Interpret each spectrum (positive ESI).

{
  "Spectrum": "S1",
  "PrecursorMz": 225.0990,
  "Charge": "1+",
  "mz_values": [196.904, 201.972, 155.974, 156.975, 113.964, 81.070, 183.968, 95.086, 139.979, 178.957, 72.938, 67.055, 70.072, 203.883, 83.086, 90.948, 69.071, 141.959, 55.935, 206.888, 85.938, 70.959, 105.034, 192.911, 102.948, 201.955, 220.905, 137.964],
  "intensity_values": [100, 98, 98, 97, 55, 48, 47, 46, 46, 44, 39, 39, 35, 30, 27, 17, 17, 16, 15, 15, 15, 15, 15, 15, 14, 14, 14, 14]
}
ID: Reads as inorganic or metal-containing ion. It comes off at 0.2 min.

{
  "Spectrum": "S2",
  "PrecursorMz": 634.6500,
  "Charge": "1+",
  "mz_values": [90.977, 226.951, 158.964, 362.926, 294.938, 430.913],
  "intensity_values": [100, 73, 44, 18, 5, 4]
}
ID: Reads as inorganic or metal-containing ion. It comes off at 0.2 min.

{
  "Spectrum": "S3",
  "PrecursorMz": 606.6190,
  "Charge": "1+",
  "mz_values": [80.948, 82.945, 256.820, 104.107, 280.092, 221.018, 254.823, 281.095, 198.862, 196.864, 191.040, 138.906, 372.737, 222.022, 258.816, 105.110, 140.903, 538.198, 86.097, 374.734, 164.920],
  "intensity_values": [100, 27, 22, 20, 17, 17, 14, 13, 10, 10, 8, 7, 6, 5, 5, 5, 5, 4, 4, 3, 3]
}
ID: Reads as inorganic or metal-containing ion. It comes off at 0.3 min.

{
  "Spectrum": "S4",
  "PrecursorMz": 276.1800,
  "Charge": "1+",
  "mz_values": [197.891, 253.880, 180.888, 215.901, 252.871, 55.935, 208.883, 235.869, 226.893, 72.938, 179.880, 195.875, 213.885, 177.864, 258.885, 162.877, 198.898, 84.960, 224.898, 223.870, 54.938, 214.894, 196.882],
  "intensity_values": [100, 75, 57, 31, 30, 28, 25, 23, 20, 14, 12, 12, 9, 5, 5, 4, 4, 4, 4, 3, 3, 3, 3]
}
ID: Reads as inorganic or metal-containing ion. It comes off at 0.2 min.

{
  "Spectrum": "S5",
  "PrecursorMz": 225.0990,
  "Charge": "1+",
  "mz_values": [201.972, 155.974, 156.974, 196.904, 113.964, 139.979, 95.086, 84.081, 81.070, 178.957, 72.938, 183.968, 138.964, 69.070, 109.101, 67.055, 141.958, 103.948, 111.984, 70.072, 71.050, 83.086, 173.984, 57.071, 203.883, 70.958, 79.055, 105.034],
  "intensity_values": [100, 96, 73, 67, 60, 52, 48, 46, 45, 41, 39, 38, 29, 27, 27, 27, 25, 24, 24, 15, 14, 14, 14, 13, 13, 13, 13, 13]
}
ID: Reads as inorganic or metal-containing ion. It comes off at 0.2 min.

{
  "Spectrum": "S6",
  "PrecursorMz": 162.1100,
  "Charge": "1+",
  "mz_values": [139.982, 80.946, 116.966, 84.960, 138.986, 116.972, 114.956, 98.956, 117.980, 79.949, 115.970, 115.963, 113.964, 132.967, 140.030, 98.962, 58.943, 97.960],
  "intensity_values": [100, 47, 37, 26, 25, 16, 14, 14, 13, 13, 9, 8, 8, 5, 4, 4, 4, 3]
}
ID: Reads as inorganic or metal-containing ion. It comes off at 0.2 min.

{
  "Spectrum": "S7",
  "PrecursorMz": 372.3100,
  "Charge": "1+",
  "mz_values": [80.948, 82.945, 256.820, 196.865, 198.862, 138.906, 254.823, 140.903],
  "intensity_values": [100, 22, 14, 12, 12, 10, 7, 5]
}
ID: Tentative composition C21H42NO4+. This scan alone may not settle the call. Much of the strong signal is not assigned to this ion. It comes off at 0.3 min.

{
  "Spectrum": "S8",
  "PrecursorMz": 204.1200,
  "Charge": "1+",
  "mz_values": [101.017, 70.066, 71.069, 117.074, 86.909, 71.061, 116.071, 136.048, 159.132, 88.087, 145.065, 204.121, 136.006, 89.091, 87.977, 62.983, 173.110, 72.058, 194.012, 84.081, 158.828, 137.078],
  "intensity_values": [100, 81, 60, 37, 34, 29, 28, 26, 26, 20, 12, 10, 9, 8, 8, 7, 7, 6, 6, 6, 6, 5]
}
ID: Reads as inorganic or metal-containing ion. This scan alone may not settle the call. It comes off at 0.3 min.

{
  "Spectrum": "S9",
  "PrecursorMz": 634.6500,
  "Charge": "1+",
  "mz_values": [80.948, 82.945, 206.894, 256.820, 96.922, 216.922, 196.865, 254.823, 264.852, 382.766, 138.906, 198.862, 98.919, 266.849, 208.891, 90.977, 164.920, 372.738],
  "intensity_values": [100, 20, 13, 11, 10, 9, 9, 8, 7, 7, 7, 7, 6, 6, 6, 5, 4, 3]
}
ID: Reads as inorganic or metal-containing ion. It comes off at 0.3 min.

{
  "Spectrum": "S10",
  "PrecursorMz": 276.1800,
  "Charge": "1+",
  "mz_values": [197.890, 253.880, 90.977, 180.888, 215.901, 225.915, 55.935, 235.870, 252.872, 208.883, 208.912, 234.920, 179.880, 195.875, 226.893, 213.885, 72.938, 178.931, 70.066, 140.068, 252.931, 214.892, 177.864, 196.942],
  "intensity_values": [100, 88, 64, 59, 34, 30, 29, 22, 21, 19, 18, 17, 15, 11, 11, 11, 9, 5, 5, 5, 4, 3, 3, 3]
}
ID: Reads as inorganic or metal-containing ion. It comes off at 0.2 min.

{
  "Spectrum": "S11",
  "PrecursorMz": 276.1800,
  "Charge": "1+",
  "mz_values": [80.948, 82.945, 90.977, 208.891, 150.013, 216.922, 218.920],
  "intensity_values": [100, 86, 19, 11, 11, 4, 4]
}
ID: Reads as inorganic or metal-containing ion. This scan alone may not settle the call. It comes off at 0.3 min.

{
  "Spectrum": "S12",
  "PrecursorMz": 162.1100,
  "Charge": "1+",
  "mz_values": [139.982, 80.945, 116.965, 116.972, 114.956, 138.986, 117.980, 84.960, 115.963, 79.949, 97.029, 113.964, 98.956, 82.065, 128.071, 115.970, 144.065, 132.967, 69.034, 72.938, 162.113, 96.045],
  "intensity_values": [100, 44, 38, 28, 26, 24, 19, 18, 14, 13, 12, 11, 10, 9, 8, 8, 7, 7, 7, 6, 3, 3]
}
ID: Reads as inorganic or metal-containing ion. It comes off at 0.2 min.

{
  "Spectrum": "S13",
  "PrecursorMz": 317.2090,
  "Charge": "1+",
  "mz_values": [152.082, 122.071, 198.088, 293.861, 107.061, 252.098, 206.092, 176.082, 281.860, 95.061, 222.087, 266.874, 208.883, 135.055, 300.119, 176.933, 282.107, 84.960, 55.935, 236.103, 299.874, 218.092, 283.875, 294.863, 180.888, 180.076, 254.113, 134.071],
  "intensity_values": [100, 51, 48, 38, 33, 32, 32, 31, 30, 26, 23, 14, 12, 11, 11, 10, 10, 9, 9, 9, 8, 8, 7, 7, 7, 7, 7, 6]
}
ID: Fragments with one fitting formula: 95.061 C5H7N2+. No formula scored well. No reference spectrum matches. It comes off at 0.2 min.

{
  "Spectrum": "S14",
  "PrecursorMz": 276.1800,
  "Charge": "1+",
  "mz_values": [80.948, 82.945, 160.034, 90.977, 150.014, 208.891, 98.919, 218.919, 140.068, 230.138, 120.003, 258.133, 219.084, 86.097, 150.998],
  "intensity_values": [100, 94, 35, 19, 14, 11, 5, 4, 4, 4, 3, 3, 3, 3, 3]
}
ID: Reads as inorganic or metal-containing ion. This scan alone may not settle the call. It comes off at 0.3 min.

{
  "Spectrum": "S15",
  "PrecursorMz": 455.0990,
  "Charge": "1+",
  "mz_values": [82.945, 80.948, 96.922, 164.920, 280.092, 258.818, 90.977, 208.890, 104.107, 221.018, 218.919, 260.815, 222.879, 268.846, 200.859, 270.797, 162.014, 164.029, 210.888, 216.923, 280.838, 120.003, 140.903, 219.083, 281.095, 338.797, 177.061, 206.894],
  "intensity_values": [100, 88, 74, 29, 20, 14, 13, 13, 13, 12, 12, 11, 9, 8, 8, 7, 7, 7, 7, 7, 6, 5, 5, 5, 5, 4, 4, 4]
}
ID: Reads as inorganic or metal-containing ion. It comes off at 0.3 min.

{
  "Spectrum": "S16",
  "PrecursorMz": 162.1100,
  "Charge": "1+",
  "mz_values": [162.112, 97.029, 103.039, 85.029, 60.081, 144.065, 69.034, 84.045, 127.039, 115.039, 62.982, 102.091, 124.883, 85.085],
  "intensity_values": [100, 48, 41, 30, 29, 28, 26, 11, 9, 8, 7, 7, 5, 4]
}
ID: The ion is C7H16NO3+. It comes off at 0.3 min.
Assigned peaks: m/z 162.112 C7H16NO3+ (precursor); m/z 103.039 C4H7O3+; m/z 102.091 C5H12NO+; m/z 85.029 C4H5O2+; m/z 84.045 C4H6NO+; m/z 69.034 C4H5O+; m/z 60.081 C3H10N+

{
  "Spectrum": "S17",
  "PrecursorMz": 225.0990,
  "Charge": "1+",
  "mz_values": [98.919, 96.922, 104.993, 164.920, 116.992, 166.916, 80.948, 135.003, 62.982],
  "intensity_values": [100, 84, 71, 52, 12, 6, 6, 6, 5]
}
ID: Reads as inorganic or metal-containing ion. This scan alone may not settle the call. It comes off at 0.3 min.

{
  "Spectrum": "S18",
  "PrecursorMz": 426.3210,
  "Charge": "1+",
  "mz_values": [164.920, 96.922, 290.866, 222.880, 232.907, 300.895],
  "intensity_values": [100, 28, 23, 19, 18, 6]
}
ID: Tentative composition C24H44NO5+. Much of the strong signal is not assigned to this ion. It comes off at 0.3 min.

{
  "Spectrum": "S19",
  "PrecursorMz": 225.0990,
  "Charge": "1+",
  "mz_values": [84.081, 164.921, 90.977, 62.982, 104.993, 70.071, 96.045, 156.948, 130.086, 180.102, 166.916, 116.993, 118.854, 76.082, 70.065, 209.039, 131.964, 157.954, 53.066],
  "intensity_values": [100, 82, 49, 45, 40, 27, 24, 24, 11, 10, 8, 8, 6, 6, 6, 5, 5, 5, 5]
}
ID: Reads as inorganic or metal-containing ion. This scan alone may not settle the call. It comes off at 0.2 min.

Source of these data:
Source: Papio
Mass spectrometer: Q Exactive
Preparation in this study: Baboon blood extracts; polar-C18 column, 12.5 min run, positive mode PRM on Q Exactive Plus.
Material: blood
Method: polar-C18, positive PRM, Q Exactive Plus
Dataset: Massive UTEP BB Pos PRM 04192019
Repository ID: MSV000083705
